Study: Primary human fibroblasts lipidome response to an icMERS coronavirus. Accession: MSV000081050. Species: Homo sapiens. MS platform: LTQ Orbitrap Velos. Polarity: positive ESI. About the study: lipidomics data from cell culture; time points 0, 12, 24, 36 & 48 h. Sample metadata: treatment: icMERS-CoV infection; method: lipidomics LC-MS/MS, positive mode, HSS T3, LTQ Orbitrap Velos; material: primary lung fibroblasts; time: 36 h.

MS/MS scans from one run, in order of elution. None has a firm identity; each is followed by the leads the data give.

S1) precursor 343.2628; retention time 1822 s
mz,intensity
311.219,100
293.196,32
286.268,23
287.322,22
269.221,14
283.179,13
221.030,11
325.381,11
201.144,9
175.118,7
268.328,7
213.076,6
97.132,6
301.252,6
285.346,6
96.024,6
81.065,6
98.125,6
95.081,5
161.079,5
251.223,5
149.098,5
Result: The ion is C23H35O2+. A better scan would help confirm this. Some main peaks are unassigned, so the spectrum may be mixed.

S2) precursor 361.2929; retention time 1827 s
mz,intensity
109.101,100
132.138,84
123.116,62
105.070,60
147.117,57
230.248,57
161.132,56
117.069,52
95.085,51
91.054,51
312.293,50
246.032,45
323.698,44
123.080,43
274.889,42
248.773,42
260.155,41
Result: Best ion formula, uncertain: C23H38NO2+. What was isolated is the M+1 isotope of that ion.

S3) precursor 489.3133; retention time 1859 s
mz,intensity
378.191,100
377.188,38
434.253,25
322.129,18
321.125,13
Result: The ion is C29H46O4P+. A better scan would help confirm this. Some main peaks are unassigned, so the spectrum may be mixed.

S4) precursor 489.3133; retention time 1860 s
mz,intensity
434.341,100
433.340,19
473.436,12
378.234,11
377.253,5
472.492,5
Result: The ion is C29H46O4P+. A better scan would help confirm this.

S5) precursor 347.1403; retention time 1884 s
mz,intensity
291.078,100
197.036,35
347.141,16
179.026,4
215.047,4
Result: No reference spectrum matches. Ranked ion formulas (unconfirmed): C19H24O4P+ (92% of fragment height). Top candidate: [M+H]+ of C19H23O4P. Under C19H24O4P+: main product ions: 291.078 C15H16O4P+, 215.047 C9H12O4P+, 197.036 C9H10O3P+. Neutral losses: C4H8 to 291.078.

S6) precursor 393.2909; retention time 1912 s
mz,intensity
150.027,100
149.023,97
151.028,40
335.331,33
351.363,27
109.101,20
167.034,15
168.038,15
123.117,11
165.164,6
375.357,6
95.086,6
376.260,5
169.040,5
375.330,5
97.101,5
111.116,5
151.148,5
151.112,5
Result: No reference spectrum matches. No confident formula. Small ions: 165.164 C12H21+, 123.117 C9H15+, 109.101 C8H13+, 95.086 C7H11+.

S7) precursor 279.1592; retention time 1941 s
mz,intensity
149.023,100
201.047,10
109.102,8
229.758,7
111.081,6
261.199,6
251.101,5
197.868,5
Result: Likely formula C16H22O4 ([M+H]+, ion C16H23O4+). Likely class: Benzene and substituted derivatives.
Fragment ions: 109.102 C8H13+; 111.081 C7H11O+; 149.023 C8H5O3+
Possible structures for C16H22O4 [M+H]+ (probability): Dibutyl phthalate, CCCCOC(=O)c1ccccc1C(=O)OCCCC 0.30; Diisobutyl phthalate, CC(C)COC(=O)c1ccccc1C(=O)OCC(C)C 0.08; MEHP, CCCCC(CC)COC(=O)c1ccccc1C(=O)O 0.05; Octyl hydrogen phthalate, CCCCCCCCOC(=O)c1ccccc1C(=O)O 0.05; not listed 0.52

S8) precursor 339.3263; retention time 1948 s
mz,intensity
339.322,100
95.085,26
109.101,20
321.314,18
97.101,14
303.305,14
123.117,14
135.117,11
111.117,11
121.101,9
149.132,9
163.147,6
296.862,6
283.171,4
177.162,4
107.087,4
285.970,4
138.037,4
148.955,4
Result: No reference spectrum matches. Ranked ion formulas (unconfirmed): C22H43O2+ (69% of fragment height). Top candidate: [M+H]+ of C22H42O2. Under C22H43O2+: fragment formulas: 321.314 C22H41O+, 303.305 C22H39+, 149.132 C11H17+, 135.117 C10H15+, 123.117 C9H15+, 121.101 C9H13+, 111.117 C8H15+, 109.101 C8H13+, 97.101 C7H13+, 95.085 C7H11+. Neutral losses: 2 H2O to 303.305.
